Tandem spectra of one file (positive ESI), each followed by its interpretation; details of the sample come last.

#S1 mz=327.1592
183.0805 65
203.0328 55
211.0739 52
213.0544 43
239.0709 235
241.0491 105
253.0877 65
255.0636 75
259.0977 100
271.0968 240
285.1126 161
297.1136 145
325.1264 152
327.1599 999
Likely formula C20H22O4 ([M+H]+, ion C20H23O4+). This scan alone may not settle the call. Eluted at 411 s.
Candidates for C20H22O4 [M+H]+, with the chance of each: 22% Dentatin, C=CC(C)(C)c1c2c(c(OC)c3ccc(=O)oc13)C=CC(C)(C)O2; 10% C=CC(C)(C)c1c(OC)c2c(c3ccc(=O)oc13)OC(C)(C)C=C2; 8% Dehydrodieugenol, C=CCc1cc(OC)c(O)c(-c2cc(CC=C)cc(OC)c2O)c1; 7% C=CCc1cc(OC)c(O)c(-c2cc(CC=C)c(O)c(OC)c2)c1; 53% other
Peak assignments: 327.1599: precursor; 285.1126: C17H17O4+; 271.0968: C16H15O4+; 241.0491: C14H9O4+; 239.0709: C15H11O3+; 213.0544: C13H9O3+; 183.0805: C13H11O+

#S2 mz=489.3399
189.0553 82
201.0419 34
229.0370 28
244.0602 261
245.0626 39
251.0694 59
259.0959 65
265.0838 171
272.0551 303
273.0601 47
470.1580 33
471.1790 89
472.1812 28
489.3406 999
Best ion formula, uncertain: C24H50NaO8+. Another ion of the same compound would help confirm this. Eluted at 412 s.

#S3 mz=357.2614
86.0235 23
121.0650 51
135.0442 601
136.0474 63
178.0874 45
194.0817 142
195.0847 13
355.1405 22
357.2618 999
Ion formula C18H38NaO5+; adduct and structure open. Another ion of the same compound would help confirm this. Eluted at 411 s.

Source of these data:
Species: Citrus sinensis
Mass spectrometer: maXis 4G
Preparation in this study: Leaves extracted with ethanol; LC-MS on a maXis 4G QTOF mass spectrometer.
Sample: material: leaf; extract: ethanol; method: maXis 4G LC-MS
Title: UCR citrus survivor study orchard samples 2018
